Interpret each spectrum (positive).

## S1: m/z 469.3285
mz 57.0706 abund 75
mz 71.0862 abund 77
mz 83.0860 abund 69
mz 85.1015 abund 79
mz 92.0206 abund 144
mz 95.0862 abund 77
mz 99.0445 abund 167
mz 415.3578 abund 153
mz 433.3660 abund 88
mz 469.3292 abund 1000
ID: By mass alone: 99.0445 C5H7O2+, 95.0862 C7H11+, 85.1015 C6H13+, 83.0860 C6H11+, 71.0862 C5H11+. RT 6.6 min.

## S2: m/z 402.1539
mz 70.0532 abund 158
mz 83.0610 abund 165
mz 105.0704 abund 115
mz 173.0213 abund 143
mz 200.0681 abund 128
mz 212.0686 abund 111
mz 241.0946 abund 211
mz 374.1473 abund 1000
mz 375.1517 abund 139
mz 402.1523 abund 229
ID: By mass alone: 105.0704 C8H9+, 83.0610 C4H7N2+. RT 6.6 min.

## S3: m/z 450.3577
mz 57.0707 abund 33
mz 59.0612 abund 165
mz 60.0816 abund 1000
mz 71.0862 abund 55 [C5H11+]
mz 73.0291 abund 29
mz 89.0603 abund 42
mz 149.0233 abund 214 [C8H5O3+]
mz 167.0342 abund 37
mz 195.1228 abund 29
ID: Ion formula probably C27H48NO4+. This ion alone may not settle the call. (p = 0.81). RT 6.6 min.

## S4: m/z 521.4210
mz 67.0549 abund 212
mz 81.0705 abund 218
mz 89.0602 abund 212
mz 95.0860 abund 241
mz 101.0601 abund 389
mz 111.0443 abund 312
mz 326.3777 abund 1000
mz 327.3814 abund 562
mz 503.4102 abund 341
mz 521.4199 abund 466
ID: By mass alone: 111.0443 C6H7O2+, 101.0601 C5H9O2+, 95.0860 C7H11+, 89.0602 C4H9O2+, 81.0705 C6H9+, 67.0549 C5H7+. Often a marker: 89.0602 (polyethylene glycol unit); isomers are possible. RT 6.5 min.

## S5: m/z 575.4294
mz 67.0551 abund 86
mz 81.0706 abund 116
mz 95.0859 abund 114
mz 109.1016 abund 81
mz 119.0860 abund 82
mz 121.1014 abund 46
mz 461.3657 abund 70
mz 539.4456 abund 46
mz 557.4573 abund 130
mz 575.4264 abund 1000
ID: By mass alone: 121.1014 C9H13+, 119.0860 C9H11+, 109.1016 C8H13+, 95.0859 C7H11+, 81.0706 C6H9+. RT 6.5 min.

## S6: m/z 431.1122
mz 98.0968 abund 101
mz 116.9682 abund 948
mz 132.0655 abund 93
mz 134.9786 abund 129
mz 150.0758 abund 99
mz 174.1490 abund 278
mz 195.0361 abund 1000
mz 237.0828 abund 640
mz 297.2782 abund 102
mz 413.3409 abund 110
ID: By mass alone: 132.0655 C5H10NO3+, 98.0968 C6H12N+. RT 6.7 min.

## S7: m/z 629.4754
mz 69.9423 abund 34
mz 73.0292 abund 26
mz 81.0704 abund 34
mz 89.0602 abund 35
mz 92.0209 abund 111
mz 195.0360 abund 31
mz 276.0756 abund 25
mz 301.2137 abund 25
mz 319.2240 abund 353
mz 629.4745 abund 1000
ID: By mass alone: 89.0602 C4H9O2+, 81.0704 C6H9+, 73.0292 C3H5O2+. RT 6.5 min.

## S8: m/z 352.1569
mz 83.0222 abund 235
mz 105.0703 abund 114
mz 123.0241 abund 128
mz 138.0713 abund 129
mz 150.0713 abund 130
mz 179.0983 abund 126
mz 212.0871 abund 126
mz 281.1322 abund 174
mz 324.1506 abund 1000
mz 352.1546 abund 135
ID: By mass alone: 105.0703 C8H9+. RT 6.6 min.

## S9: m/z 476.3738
mz 89.0603 abund 646
mz 93.0704 abund 725 [C7H9+]
mz 107.0857 abund 477 [C8H11+]
mz 133.0860 abund 329
mz 135.0804 abund 372 [C9H11O+]
mz 163.1483 abund 610 [C12H19+]
mz 187.1479 abund 326 [C14H19+]
mz 205.1591 abund 516 [C14H21O+]
mz 223.1690 abund 1000
mz 459.2791 abund 418
ID: Ion formula probably C29H50NO4+. (p = 0.74). RT 6.6 min.

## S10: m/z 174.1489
mz 58.0659 abund 88 [C3H8N+]
mz 86.0065 abund 20
mz 88.0221 abund 367
mz 92.0211 abund 76
mz 98.0969 abund 1000 [C6H12N+ loss of C3H8O2]
mz 114.9525 abund 31
mz 130.0322 abund 336
mz 156.1383 abund 863 [C9H18NO+ loss of H2O]
ID: The ion is C9H20NO2+. (p = 1.00). RT 6.5 min.
Candidates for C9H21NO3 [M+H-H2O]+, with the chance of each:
Triisopropanolamine, CC(O)CN(CC(C)O)CC(C)O: 30%
none of these: 70%

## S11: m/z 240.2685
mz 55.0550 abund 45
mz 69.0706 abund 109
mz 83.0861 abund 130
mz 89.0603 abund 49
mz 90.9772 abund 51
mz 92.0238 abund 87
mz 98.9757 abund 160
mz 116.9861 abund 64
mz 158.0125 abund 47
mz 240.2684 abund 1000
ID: Ion formula probably C16H34N+. RT 6.6 min.

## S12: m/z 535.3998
mz 67.0550 abund 245 [C5H7+]
mz 79.0548 abund 208 [C6H7+]
mz 81.0705 abund 307 [C6H9+]
mz 93.0704 abund 251 [C7H9+]
mz 95.0860 abund 340 [C7H11+]
mz 107.0859 abund 209 [C8H11+]
mz 151.1120 abund 225 [C10H15O+]
mz 277.2163 abund 1000 [C18H29O2+]
mz 295.2267 abund 486
mz 535.4063 abund 226 [C32H55O6+ (precursor)]
ID: Ion formula probably C32H55O6+. (p = 0.74). RT 6.7 min.

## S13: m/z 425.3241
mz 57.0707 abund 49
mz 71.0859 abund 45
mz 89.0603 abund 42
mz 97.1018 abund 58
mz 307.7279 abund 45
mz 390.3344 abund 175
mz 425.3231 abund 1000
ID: By mass alone: 97.1018 C7H13+, 89.0603 C4H9O2+, 71.0859 C5H11+. Often a marker: 89.0603 (polyethylene glycol unit); isomers are possible. RT 6.6 min.

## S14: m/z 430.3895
mz 98.0969 abund 283 [C6H12N+]
mz 116.9682 abund 390
mz 150.0761 abund 224 [C5H12NO4+]
mz 156.1382 abund 282 [C9H18NO+]
mz 174.1488 abund 900 [C9H20NO2+]
mz 195.0363 abund 443
mz 237.0831 abund 329
mz 297.2789 abund 295 [C19H37O2+]
mz 412.3414 abund 287
mz 430.3899 abund 1000 [C25H52NO4+ (precursor)]
ID: C25H52NO4+; most likely C25H51NO4 as [M+H]+. No structure assigned. (p = 0.79). RT 6.5 min.
Candidates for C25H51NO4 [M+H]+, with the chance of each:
CCCCCCCCCCCCCCCC(=O)OC(C)CN(CC(C)O)CC(C)O (in silico): 17%
none of these: 83%

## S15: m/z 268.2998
mz 55.0549 abund 36 [C4H7+]
mz 57.0707 abund 27 [C4H9+]
mz 69.0706 abund 111 [C5H9+]
mz 81.0705 abund 28 [C6H9+]
mz 83.0860 abund 43 [C6H11+]
mz 92.0233 abund 129
mz 97.1017 abund 44 [C7H13+]
mz 116.9682 abund 29
mz 242.1368 abund 30
mz 268.2996 abund 1000 [C18H38N+ (precursor)]
ID: The ion is C18H38N+. (p = 1.00). RT 6.7 min.

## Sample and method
Sample origin: Homo sapiens
Acquired on: Q-Exactive MS
Study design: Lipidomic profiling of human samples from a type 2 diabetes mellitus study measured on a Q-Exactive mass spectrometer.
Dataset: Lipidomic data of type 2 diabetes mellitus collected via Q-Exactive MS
